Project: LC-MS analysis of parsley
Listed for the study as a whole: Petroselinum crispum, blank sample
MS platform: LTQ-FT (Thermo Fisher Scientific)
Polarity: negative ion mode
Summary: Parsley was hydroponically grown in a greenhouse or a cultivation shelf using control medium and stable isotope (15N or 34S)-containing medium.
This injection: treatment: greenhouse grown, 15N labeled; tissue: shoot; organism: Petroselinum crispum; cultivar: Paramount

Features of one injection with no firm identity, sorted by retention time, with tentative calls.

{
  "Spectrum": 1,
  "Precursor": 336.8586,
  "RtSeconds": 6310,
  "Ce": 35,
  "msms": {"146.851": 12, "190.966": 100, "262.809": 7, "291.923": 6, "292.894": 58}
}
Likely inorganic or metal-containing ion. Estimated probability 0.65.

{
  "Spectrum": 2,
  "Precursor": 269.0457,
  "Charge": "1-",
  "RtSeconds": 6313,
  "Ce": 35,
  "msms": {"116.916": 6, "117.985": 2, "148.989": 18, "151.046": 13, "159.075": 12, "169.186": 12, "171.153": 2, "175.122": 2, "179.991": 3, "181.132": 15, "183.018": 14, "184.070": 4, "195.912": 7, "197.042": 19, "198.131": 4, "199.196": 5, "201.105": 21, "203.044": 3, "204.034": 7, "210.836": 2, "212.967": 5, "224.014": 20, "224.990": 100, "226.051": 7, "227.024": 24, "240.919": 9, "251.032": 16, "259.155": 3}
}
Best ion formula, uncertain: C15H9O5-. A better scan would help confirm this.

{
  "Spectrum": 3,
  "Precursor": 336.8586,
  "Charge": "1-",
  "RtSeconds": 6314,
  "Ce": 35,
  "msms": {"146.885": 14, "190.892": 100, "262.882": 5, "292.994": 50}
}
Likely inorganic or metal-containing ion. Estimated probability 0.65.

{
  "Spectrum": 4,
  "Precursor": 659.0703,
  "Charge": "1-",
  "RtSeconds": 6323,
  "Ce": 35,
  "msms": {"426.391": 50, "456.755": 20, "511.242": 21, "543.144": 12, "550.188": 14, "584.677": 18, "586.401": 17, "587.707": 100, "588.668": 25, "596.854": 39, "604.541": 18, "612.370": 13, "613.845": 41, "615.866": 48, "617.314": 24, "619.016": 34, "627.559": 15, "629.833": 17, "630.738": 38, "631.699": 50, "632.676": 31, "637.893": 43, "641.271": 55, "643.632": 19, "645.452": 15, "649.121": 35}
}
Likely inorganic or metal-containing ion. Estimated probability 0.65.
